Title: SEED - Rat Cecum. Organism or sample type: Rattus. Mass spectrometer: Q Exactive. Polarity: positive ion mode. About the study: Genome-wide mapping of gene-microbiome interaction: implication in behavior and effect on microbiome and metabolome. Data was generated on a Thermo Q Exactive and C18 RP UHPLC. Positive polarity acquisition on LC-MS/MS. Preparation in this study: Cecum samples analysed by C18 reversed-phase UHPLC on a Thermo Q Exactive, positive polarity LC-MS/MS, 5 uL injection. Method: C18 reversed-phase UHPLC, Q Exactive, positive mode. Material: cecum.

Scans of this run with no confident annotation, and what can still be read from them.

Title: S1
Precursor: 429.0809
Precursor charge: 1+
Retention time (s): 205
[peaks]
* mz: 429.0836, int: 26 "C21H17O10+ precursor"
* mz: 389.2299, int: 126
* mz: 313.0710, int: 39
* mz: 272.0626, int: 111
* mz: 271.0597, int: 999 "C15H11O5+ loss of C6H6O5"
* mz: 178.1495, int: 22
* mz: 141.0184, int: 26
* mz: 86.0968, int: 28
//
Ion formula probably C21H17O10+.
Structure candidates for C21H18O11 [M+H-H2O]+, most likely first: baicalin, O=C(O)C1OC(Oc2cc3oc(-c4ccccc4)cc(=O)c3c(O)c2O)C(O)C(O)C1O (0.13) | something else (0.87)

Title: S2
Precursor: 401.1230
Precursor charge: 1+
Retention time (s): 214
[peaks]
* mz: 285.1118, int: 167 "C17H17O4+ loss of C4H4O4"
* mz: 247.0611, int: 34
* mz: 196.8555, int: 21
* mz: 157.0648, int: 52 "C11H9O+"
* mz: 149.0597, int: 433 "C9H9O2+"
* mz: 133.0647, int: 123 "C9H9O+"
* mz: 129.0697, int: 102 "C10H9+"
* mz: 124.0470, int: 28
* mz: 123.0439, int: 999 "C7H7O2+"
* mz: 117.0699, int: 26
* mz: 117.0181, int: 35
* mz: 116.0617, int: 44
* mz: 107.0491, int: 50 "C7H7O+"
* mz: 71.0131, int: 243 "C3H3O2+"
//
Ion formula probably C21H21O8+.

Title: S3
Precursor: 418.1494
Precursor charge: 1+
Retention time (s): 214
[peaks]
* mz: 286.1147, int: 46
* mz: 285.1115, int: 479 "C17H17O4+ loss of C4H7NO4"
* mz: 247.0600, int: 74 "C13H11O5+ loss of C8H13NO3"
* mz: 157.0644, int: 59 "C11H9O+"
* mz: 150.0632, int: 22
* mz: 149.0596, int: 381 "C9H9O2+"
* mz: 141.0179, int: 22
* mz: 133.0647, int: 52 "C9H9O+"
* mz: 129.0699, int: 41 "C10H9+"
* mz: 124.0473, int: 49
* mz: 123.0439, int: 999 "C7H7O2+"
* mz: 117.0182, int: 81 "C4H5O4+"
* mz: 116.0621, int: 21
* mz: 113.0230, int: 21
* mz: 107.0490, int: 40 "C7H7O+"
* mz: 71.0130, int: 211 "C3H3O2+"
//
Ion formula probably C21H24NO8+.

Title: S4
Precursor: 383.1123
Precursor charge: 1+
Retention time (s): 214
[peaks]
* mz: 319.0959, int: 54 "C20H15O4+ loss of CH2O2 + H2O"
* mz: 295.0964, int: 34
* mz: 248.0646, int: 23
* mz: 247.0600, int: 223 "C13H11O5+ loss of C8H8O2"
* mz: 229.0482, int: 40
* mz: 209.0600, int: 26
* mz: 203.0702, int: 39
* mz: 201.0542, int: 73 "C12H9O3+ loss of C9H10O4"
* mz: 185.0597, int: 103 "C12H9O2+ loss of C9H10O5"
* mz: 173.0603, int: 30
* mz: 161.0602, int: 32
* mz: 157.0646, int: 58 "C11H9O+"
* mz: 145.0650, int: 24
* mz: 124.0477, int: 35
* mz: 123.0439, int: 999 "C7H7O2+"
//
Ion formula probably C21H19O7+.

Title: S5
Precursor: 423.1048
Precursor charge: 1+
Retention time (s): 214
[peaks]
* mz: 423.1044, int: 999 "C21H20NaO8+ precursor"
* mz: 307.0945, int: 179 "C17H16NaO4+ loss of C4H4O4"
* mz: 298.0250, int: 40
* mz: 257.1863, int: 47
* mz: 200.7829, int: 51
* mz: 195.8692, int: 39
* mz: 141.1751, int: 43
* mz: 138.9999, int: 619 "C4H4NaO4+"
* mz: 103.0901, int: 38
* mz: 59.9165, int: 36
* mz: 50.0786, int: 36
//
Likely formula C21H20O8 ([M+Na]+, ion C21H20NaO8+).

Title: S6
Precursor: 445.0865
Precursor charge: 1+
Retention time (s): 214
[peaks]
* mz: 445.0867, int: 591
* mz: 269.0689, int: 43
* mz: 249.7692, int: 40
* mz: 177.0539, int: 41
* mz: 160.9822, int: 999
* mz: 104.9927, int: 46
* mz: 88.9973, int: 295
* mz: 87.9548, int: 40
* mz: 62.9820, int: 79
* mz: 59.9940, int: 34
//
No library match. Ranked ion formulas (unconfirmed): C22H22O6PS+ (score 0.23, explains 47%).

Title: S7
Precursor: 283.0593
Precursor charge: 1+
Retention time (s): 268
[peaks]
* mz: 283.0595, int: 999 "C16H11O5+ precursor"
* mz: 253.0495, int: 138 "C15H9O4+ loss of CH2O"
* mz: 227.0685, int: 14
* mz: 225.0543, int: 143 "C14H9O3+ loss of C2H2O2"
* mz: 198.0137, int: 14
//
[M+H]+ of C16H10O5; probably Pseudobaptigenin, O=c1c(-c2ccc3c(c2)OCO3)coc2cc(O)ccc12 or a near isomer.
Structure candidates for C16H10O5 [M+H]+, most likely first: Pseudobaptigenin, O=c1c(-c2ccc3c(c2)OCO3)coc2cc(O)ccc12 (0.38) | 7-(4-hydroxyphenyl)-2H,8H-[1,3]dioxolo[4,5-g]chromen-8-one, O=c1c(-c2ccc(O)cc2)coc2cc3c(cc12)OCO3 (0.05) | O=c1c(-c2ccc3c(c2)OCO3)coc2ccc(O)cc12 (in silico) (0.03) | something else (0.54)

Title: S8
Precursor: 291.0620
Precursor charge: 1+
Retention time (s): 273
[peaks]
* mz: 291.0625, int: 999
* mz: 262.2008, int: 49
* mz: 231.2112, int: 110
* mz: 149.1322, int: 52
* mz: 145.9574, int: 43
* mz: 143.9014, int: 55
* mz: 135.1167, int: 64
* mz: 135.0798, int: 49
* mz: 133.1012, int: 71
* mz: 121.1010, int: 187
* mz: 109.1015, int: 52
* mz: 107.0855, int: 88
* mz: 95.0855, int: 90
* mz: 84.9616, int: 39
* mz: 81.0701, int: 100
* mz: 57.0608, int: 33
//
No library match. No confident formula. Low-mass fragments fit 135.1167 C10H15+, 133.1012 C10H13+, 121.1010 C9H13+, 109.1015 C8H13+, 107.0855 C8H11+, 95.0855 C7H11+, 81.0701 C6H9+.

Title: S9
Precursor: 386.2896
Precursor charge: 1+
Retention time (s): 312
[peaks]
* mz: 386.2912, int: 999 "C21H40NO5+ precursor"
* mz: 279.0067, int: 43
* mz: 183.1744, int: 235 "C12H23O+"
* mz: 165.1642, int: 196 "C12H21+"
* mz: 144.1016, int: 64 "C7H14NO2+"
* mz: 134.1273, int: 40
* mz: 109.1011, int: 678 "C8H13+"
* mz: 97.1014, int: 61 "C7H13+"
* mz: 95.0854, int: 740 "C7H11+"
* mz: 85.0283, int: 179 "C4H5O2+"
* mz: 83.0857, int: 209 "C6H11+"
* mz: 81.0700, int: 224 "C6H9+"
* mz: 67.0545, int: 167 "C5H7+"
* mz: 60.0812, int: 100 "C3H10N+"
* mz: 55.0547, int: 41 "C4H7+"
//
The ion is C21H40NO5+.
